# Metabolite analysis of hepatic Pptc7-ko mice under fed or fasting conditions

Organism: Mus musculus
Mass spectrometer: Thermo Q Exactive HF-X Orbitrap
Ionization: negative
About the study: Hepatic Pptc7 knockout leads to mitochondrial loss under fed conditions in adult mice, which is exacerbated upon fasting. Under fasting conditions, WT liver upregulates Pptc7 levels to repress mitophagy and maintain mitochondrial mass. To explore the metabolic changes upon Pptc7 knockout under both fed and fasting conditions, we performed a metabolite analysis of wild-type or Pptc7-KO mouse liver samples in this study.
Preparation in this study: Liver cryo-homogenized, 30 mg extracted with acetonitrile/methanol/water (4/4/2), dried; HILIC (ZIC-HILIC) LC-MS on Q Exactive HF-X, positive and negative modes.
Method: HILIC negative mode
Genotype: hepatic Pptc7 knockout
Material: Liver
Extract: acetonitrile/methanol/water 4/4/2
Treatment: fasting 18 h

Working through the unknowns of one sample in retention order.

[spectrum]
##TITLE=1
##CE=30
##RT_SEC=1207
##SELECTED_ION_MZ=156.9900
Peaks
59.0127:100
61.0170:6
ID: Mass differences fit H3PO4 to 59.0127. No formula scored well. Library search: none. The spectrum may be mixed.

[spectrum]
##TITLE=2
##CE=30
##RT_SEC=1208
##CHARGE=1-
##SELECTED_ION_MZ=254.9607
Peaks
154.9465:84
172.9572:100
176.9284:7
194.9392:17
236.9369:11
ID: Reads as inorganic or metal-containing ion. The spectrum may be mixed.

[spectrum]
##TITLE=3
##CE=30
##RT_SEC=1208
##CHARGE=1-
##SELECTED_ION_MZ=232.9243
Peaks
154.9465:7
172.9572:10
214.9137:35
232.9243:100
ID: Reads as inorganic or metal-containing ion.

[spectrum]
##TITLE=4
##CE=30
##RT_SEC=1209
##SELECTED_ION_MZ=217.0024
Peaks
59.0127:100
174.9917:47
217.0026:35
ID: Mass differences fit C2H2O to 174.9917. Candidate ion formulas, none certain: C4H11O6P2- (score 0.18, explains 85%). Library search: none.

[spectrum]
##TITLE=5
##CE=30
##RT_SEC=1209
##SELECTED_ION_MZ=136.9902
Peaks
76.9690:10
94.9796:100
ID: Reads as inorganic or metal-containing ion.

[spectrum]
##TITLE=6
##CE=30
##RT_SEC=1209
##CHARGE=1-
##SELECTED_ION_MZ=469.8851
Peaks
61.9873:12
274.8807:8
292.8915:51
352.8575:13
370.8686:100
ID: Reads as inorganic or metal-containing ion.

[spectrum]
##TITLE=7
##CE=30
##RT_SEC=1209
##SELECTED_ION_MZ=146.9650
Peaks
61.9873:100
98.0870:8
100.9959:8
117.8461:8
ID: Reads as inorganic or metal-containing ion.

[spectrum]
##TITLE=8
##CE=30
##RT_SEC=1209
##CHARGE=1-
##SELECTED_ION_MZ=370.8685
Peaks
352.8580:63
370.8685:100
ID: Reads as inorganic or metal-containing ion.

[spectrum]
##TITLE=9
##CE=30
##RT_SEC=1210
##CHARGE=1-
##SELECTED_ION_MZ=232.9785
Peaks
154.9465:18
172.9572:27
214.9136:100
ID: Reads as inorganic or metal-containing ion. The spectrum may be mixed.

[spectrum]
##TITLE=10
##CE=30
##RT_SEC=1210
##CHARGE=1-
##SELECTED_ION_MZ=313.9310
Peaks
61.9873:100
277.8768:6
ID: Reads as inorganic or metal-containing ion.

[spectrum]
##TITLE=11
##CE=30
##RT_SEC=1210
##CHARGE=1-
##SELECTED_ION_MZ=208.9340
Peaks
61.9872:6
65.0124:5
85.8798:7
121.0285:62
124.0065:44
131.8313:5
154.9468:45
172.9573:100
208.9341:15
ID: Reads as metal adduct ion.

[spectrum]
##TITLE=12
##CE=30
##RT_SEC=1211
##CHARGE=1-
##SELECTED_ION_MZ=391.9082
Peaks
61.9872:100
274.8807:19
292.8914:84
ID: Reads as inorganic or metal-containing ion.

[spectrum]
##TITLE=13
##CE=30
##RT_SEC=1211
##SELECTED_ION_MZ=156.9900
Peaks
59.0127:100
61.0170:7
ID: Mass differences fit H3PO4 to 59.0127. No formula scored well. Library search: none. The spectrum may be mixed.

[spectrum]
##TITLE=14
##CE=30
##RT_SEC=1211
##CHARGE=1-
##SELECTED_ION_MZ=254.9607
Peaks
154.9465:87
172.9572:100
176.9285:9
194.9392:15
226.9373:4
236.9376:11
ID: Reads as inorganic or metal-containing ion. The spectrum may be mixed.

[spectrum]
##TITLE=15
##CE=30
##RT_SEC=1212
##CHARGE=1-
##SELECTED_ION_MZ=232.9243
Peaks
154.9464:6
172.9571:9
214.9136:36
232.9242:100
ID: Reads as inorganic or metal-containing ion.

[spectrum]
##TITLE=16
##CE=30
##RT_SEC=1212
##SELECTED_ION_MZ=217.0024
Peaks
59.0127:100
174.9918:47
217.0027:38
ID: Mass differences fit C2H2O to 174.9918. Candidate ion formulas, none certain: C4H11O6P2- (score 0.44, explains 81%). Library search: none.

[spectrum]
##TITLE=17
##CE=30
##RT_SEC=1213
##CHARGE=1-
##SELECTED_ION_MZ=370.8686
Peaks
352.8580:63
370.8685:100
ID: Reads as inorganic or metal-containing ion.

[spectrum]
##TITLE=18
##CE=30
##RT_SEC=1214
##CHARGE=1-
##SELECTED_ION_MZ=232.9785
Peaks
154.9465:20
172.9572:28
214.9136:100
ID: Reads as inorganic or metal-containing ion. The spectrum may be mixed.

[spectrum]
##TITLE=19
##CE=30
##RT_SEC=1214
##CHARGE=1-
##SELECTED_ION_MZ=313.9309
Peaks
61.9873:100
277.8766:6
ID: Reads as inorganic or metal-containing ion.

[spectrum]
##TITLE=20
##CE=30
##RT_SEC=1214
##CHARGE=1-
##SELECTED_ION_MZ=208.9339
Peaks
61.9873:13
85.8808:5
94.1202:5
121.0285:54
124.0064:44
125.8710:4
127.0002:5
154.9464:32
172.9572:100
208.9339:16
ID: Reads as metal adduct ion.

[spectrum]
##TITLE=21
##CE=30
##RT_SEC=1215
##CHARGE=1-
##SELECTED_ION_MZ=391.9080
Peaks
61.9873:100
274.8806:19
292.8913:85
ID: Reads as inorganic or metal-containing ion.

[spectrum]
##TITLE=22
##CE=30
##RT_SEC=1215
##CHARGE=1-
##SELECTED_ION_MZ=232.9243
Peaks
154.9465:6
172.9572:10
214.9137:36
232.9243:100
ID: Reads as inorganic or metal-containing ion.

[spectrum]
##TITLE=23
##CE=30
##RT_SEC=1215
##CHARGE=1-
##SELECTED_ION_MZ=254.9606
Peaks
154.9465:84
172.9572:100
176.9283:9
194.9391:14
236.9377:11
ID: Reads as inorganic or metal-containing ion. The spectrum may be mixed.

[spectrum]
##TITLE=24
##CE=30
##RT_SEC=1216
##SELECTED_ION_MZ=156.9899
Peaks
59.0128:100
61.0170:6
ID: Mass differences fit H3PO4 to 59.0128. No formula scored well. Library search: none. The spectrum may be mixed.

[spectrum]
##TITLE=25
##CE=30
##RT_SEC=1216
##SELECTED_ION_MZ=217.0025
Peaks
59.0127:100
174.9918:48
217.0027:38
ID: Mass differences fit C2H2O to 174.9918. Candidate ion formulas, none certain: C4H11O6P2- (score 0.37, explains 82%); C5H5N4O4S- (score 0.11, explains 82%). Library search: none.

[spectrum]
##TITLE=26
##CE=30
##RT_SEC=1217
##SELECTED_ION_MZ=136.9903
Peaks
76.9690:11 [CHO2S- (loss of C2H4O2)]
94.9795:100 [CH3O3S- (loss of C2H2O)]
121.1076:4
ID: Best ion formula, uncertain: C3H5O4S-.

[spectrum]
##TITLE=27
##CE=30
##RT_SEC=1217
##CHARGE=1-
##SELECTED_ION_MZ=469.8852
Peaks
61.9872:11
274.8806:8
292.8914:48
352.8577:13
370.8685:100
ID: Reads as inorganic or metal-containing ion.

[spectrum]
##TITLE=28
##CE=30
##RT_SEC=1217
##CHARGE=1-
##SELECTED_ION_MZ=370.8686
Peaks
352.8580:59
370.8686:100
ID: Reads as inorganic or metal-containing ion.

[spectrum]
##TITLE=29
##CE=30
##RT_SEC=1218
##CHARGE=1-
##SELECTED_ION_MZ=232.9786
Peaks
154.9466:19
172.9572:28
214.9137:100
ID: Reads as inorganic or metal-containing ion. The spectrum may be mixed.

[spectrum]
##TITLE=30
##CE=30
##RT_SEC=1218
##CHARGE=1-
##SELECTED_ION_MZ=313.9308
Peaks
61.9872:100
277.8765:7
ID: Reads as inorganic or metal-containing ion.
